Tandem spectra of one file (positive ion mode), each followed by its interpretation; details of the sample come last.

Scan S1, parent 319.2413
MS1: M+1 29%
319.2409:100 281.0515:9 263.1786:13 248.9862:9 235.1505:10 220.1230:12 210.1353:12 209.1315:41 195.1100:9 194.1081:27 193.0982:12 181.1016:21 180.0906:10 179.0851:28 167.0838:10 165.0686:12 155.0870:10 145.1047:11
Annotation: Best ion formula, uncertain: C24H31+. Another ion of the same compound would help confirm this. Eluted at 312 s. Collision energy 15.

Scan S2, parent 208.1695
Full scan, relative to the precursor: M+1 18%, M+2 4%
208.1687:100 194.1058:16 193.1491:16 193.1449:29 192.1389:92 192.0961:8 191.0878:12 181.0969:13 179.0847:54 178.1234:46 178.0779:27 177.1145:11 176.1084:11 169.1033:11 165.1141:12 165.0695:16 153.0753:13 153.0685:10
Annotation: Formula: undetermined. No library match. Eluted at 315 s. Collision energy 15.

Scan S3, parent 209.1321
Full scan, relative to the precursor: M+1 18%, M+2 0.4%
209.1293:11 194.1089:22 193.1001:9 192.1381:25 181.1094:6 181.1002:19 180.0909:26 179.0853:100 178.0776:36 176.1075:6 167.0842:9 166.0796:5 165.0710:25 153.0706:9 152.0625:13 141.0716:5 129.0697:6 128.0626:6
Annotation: Best ion formula, uncertain: C16H17+. May be an in-source fragment. Estimated probability 0.81. Eluted at 299 s. Collision energy 15.
Peaks: 129.0697: C10H9+ (loss of C6H8) | 152.0625: C12H8+• | 153.0706: C12H9+ (loss of C4H8) | 179.0853: C14H11+ (loss of C2H6) | 181.1002: C14H13+ (loss of C2H4) | 194.1089: C15H14+•

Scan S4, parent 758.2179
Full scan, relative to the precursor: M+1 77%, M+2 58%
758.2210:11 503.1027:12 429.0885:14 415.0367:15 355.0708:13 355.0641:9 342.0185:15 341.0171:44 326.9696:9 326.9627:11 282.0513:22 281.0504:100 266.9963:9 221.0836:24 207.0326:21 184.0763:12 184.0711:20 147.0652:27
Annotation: Fragments with one fitting formula: 147.0652 C6H11O4+. Formula: undetermined. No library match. Eluted at 279 s. Collision energy 15.

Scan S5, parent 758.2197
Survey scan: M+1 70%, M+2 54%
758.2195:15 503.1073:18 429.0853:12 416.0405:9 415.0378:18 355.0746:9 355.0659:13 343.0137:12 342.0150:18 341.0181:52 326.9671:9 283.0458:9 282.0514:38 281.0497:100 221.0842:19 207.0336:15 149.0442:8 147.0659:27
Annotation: Likely siloxane background ion. Estimated probability 0.95. Eluted at 326 s. Collision energy 15.

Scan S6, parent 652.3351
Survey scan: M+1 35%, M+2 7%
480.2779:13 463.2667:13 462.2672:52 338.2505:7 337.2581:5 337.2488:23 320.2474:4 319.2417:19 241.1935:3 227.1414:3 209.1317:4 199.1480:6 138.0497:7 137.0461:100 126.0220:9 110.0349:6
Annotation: Fragments with one fitting formula: 137.0461 C5H5N4O+, 110.0349 C4H4N3O+. Ranked ion formulas (unconfirmed): C31H50N5O8S+ (97% of fragment height). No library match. Eluted at 278 s. Collision energy 15.

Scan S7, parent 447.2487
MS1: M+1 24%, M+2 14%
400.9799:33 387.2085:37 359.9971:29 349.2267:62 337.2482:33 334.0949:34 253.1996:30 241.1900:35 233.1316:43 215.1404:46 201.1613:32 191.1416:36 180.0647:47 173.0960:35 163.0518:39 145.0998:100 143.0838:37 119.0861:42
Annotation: Best ion formula, uncertain: C24H40KO5+. This scan alone may not settle the call. Eluted at 324 s. Collision energy 15.

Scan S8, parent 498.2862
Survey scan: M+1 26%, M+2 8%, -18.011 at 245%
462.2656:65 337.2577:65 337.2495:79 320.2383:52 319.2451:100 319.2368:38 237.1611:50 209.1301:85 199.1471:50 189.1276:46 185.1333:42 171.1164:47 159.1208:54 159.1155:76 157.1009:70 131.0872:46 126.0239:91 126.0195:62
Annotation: Neutral losses: 2 H2O to 462.2656. Fragments with one fitting formula: 171.1164 C13H15+, 157.1009 C12H13+. Formula: undetermined. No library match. Eluted at 323 s. Collision energy 15.

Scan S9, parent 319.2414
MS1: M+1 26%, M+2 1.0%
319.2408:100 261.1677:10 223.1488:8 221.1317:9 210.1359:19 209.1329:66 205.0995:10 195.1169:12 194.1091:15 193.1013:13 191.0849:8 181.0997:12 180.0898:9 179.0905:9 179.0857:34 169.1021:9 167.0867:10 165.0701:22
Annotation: Ranked ion formulas (unconfirmed): C24H31+ (45% of fragment height). Assuming C24H31+: fragments: 223.1488 C17H19+, 221.1317 C17H17+, 209.1329 C16H17+, 195.1169 C15H15+, 193.1013 C15H13+, 191.0849 C15H11+, 179.0857 C14H11+, 169.1021 C13H13+, 165.0701 C13H9+. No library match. Eluted at 295 s. Collision energy 15.

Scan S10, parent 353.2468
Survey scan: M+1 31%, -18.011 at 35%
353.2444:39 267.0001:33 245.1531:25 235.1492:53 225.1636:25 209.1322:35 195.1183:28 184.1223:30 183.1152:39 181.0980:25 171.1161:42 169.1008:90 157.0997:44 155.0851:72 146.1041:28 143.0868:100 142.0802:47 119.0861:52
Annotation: Fragments with one fitting formula: 169.1008 C13H13+, 155.0851 C12H11+. Formula: undetermined. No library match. Eluted at 283 s. Collision energy 15.

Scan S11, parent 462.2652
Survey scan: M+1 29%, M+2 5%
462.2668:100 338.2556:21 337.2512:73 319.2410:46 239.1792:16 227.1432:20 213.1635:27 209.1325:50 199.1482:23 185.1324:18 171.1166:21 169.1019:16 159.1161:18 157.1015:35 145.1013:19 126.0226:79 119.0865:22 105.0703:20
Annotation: Best ion formula, uncertain: C26H40NO4S+. May be an in-source fragment. Estimated probability 0.64. Eluted at 317 s. Collision energy 15.
Peaks: 105.0703: C8H9+ | 119.0865: C9H11+ | 126.0226: C2H8NO3S+ | 145.1013: C11H13+ | 157.1015: C12H13+ | 159.1161: C12H15+ | 169.1019: C13H13+ | 171.1166: C13H15+ | 185.1324: C14H17+ | 199.1482: C15H19+ | 209.1325: C16H17+ | 213.1635: C16H21+ | 227.1432: C16H19O+ | 239.1792: C18H23+ | 462.2668: C26H40NO4S+ (precursor)

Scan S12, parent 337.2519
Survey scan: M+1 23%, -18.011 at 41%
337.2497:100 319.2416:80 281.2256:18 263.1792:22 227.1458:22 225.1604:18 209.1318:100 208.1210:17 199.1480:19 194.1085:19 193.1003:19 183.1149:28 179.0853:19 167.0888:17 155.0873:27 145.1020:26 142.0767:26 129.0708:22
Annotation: Best ion formula, uncertain: C24H33O+. This scan alone may not settle the call. Estimated probability 0.77. Eluted at 309 s. Collision energy 15.
Peaks: 129.0708: C10H9+ | 145.1020: C11H13+ (loss of C13H20O) | 179.0853: C14H11+ (loss of C10H22O) | 193.1003: C15H13+ (loss of C9H20O) | 194.1085: C15H14+• | 199.1480: C15H19+ (loss of C9H14O) | 209.1318: C16H17+ (loss of C8H16O) | 263.1792: C20H23+ (loss of C4H10O) | 281.2256: C21H29+ (loss of C3H4O) | 319.2416: C24H31+ (loss of H2O) | 337.2497: C24H33O+ (precursor)

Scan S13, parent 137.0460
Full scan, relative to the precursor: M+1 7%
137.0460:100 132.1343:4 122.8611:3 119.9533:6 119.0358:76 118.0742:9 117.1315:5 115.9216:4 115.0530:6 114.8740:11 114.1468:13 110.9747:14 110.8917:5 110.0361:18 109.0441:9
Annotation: Neutral losses: H2O to 119.0358, HCN to 110.0361. Formula: undetermined. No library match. Eluted at 322 s. Collision energy 15.

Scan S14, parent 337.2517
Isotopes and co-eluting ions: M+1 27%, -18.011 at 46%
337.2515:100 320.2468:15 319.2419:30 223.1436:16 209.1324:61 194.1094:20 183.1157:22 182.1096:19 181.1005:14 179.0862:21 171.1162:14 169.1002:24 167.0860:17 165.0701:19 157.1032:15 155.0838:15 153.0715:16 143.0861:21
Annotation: Best ion formula, uncertain: C24H33O+. This scan alone may not settle the call. Estimated probability 0.76. Eluted at 293 s. Collision energy 15.
Peaks: 143.0861: C11H11+ (loss of C13H22O) | 165.0701: C13H9+ (loss of C11H24O) | 167.0860: C13H11+ (loss of C11H22O) | 171.1162: C13H15+ (loss of C11H18O) | 179.0862: C14H11+ (loss of C10H22O) | 181.1005: C14H13+ (loss of C10H20O) | 182.1096: C14H14+• | 194.1094: C15H14+• | 209.1324: C16H17+ (loss of C8H16O) | 319.2419: C24H31+ (loss of H2O) | 337.2515: C24H33O+ (precursor)

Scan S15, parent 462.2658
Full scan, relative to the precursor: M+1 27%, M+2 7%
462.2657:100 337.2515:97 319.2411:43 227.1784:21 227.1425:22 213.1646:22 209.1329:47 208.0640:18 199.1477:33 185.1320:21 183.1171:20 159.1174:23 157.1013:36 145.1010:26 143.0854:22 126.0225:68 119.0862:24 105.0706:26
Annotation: Best ion formula, uncertain: C26H40NO4S+. This scan alone may not settle the call. Estimated probability 0.83. Eluted at 301 s. Collision energy 15.
Peaks: 105.0706: C8H9+ | 119.0862: C9H11+ | 126.0225: C2H8NO3S+ | 143.0854: C11H11+ | 145.1010: C11H13+ | 157.1013: C12H13+ | 159.1174: C12H15+ | 183.1171: C14H15+ | 185.1320: C14H17+ | 199.1477: C15H19+ | 208.0640: C7H14NO4S+ | 209.1329: C16H17+ | 213.1646: C16H21+ | 227.1425: C16H19O+ | 462.2657: C26H40NO4S+ (precursor)

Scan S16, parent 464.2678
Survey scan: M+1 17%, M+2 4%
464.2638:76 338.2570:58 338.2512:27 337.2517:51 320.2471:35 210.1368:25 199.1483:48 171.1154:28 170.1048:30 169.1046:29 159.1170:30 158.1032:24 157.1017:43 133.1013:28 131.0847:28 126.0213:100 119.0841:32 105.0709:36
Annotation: Fragments with one fitting formula: 159.1170 C12H15+, 133.1013 C10H13+. Formula: undetermined. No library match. Eluted at 294 s. Collision energy 15.

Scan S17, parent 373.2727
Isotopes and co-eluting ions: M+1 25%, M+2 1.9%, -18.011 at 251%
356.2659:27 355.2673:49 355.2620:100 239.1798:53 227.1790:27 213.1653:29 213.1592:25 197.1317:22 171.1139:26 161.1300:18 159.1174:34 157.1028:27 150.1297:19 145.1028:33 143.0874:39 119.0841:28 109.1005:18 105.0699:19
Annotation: Ion formula C24H37O3+; adduct and structure open. Eluted at 315 s. Collision energy 15.

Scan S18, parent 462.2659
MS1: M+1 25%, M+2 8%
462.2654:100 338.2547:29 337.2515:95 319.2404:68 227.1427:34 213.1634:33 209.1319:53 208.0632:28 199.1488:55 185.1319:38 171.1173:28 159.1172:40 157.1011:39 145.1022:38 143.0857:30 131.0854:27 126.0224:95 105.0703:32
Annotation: Best ion formula, uncertain: C26H40NO4S+. Estimated probability 0.64. Eluted at 285 s. Collision energy 15.
Peaks: 105.0703: C8H9+ | 126.0224: C2H8NO3S+ | 131.0854: C10H11+ | 143.0857: C11H11+ | 157.1011: C12H13+ | 159.1172: C12H15+ | 171.1173: C13H15+ | 185.1319: C14H17+ | 199.1488: C15H19+ | 208.0632: C7H14NO4S+ | 209.1319: C16H17+ | 213.1634: C16H21+ | 227.1427: C16H19O+ | 462.2654: C26H40NO4S+ (precursor)

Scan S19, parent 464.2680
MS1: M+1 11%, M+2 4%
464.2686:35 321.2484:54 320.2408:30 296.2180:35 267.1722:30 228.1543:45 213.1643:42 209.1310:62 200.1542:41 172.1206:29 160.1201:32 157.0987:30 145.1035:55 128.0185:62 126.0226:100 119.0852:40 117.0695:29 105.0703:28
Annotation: Fragments with one fitting formula: 119.0852 C9H11+, 117.0695 C9H9+, 105.0703 C8H9+. Formula: undetermined. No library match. Eluted at 312 s. Collision energy 15.

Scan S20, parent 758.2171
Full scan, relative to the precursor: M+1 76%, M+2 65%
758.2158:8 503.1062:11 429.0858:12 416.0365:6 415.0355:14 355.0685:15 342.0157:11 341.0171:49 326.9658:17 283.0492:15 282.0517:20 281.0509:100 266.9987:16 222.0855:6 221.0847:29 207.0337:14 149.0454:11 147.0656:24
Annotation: Fragments with one fitting formula: 149.0454 C6H5N4O+, 147.0656 C6H11O4+. Formula: undetermined. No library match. Eluted at 296 s. Collision energy 15.

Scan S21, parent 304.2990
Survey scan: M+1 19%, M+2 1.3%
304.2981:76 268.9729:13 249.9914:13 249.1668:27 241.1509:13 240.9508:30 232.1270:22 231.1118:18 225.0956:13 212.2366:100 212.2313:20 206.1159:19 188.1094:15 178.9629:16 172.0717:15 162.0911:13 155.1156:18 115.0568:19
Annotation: Best ion formula, uncertain: C21H38N+. Some main peaks are unassigned, so the spectrum may be mixed. Eluted at 308 s. Collision energy 15.

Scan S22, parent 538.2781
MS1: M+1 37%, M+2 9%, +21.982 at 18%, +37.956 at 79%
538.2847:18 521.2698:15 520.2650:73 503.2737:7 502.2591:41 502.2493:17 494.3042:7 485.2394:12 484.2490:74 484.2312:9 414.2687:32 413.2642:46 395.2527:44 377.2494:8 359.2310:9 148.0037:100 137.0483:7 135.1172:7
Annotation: Ion formula C26H45NNaO7S+; adduct and structure open. This scan alone may not settle the call. Eluted at 286 s. Collision energy 15.

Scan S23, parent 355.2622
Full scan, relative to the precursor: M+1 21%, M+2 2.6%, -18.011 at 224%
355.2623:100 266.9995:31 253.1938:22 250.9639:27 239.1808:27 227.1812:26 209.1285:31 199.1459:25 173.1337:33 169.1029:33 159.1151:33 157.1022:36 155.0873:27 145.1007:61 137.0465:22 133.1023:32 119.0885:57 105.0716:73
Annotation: Ion formula C24H35O2+; adduct and structure open. This scan alone may not settle the call. Some main peaks are unassigned, so the spectrum may be mixed. Eluted at 298 s. Collision energy 15.

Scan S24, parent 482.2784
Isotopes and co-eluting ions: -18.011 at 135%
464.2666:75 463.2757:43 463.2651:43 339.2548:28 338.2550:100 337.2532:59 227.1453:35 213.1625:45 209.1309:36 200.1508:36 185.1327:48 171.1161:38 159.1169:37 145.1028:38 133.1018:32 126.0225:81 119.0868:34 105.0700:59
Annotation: Fragments with one fitting formula: 159.1169 C12H15+, 105.0700 C8H9+. Formula: undetermined. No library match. Eluted at 291 s. Collision energy 15.

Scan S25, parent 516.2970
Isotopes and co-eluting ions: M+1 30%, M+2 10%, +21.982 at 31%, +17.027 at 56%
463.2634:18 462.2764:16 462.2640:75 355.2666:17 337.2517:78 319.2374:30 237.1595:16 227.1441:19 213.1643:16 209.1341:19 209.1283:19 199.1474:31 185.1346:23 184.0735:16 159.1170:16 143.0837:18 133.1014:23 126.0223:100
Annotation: Ion C26H46NO7S+, likely [M+H]+ of C26H45NO7S; structure open. Estimated probability 0.98. Eluted at 318 s. Collision energy 15.
Peaks: 126.0223: C2H8NO3S+ | 133.1014: C10H13+ | 159.1170: C12H15+ | 184.0735: C9H12O4+• | 199.1474: C15H19+ | 213.1643: C16H21+ | 337.2517: C24H33O+ (loss of C2H13NO6S) | 355.2666: C21H39O2S+ (loss of C5H7NO5)
Ranked candidates for C26H45NO7S [M+H]+: 0.10 taurohyocholic acid, CC(CCC(=O)NCCS(=O)(=O)O)C1CCC2C3C(O)C(O)C4CC(O)CCC4(C)C3CCC12C | 0.08 CC(CCC(=O)NCCS(=O)(=O)O)C1CCC2C3(O)CCC4CC(O)CCC4(C)C3CC(O)C12C | 0.82 not listed

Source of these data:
Mass spectrometer: Waters SYNAPT G2-S
